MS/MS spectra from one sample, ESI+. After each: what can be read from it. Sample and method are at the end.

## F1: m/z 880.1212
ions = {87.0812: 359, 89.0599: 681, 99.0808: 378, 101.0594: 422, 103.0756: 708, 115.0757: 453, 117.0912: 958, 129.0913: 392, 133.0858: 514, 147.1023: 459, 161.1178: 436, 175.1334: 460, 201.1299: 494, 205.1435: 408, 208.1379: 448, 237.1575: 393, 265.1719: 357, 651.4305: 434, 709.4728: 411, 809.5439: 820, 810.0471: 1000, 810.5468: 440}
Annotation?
Low-mass fragments fit 161.1178 C8H17O3+, 147.1023 C7H15O3+, 89.0599 C4H9O2+, 87.0812 C5H11O+. Retention time: 53.3 min.

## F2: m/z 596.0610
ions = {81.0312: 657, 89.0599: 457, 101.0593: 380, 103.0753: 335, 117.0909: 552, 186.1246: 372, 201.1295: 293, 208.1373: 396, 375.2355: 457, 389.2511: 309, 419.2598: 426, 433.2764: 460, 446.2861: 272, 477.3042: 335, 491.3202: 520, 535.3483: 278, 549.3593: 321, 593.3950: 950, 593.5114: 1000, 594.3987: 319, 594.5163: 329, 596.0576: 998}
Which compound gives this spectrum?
Low-mass fragments fit 89.0599 C4H9O2+. Retention time: 53.4 min.

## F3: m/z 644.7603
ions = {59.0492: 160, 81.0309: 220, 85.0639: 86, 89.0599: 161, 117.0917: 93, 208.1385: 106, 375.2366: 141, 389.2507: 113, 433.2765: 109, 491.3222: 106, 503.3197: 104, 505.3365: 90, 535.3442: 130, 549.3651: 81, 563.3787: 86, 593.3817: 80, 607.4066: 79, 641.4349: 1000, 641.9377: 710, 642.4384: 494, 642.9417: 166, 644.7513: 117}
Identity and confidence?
Low-mass fragments fit 117.0917 C6H13O2+, 89.0599 C4H9O2+, 59.0492 C3H7O+. Retention time: 53.4 min.

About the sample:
Organism: Nocardia
Instrument: maXis
Preparation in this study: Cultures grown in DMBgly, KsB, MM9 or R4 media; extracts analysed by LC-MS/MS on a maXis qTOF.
Medium: MM9
Strain: IFM0406
Study: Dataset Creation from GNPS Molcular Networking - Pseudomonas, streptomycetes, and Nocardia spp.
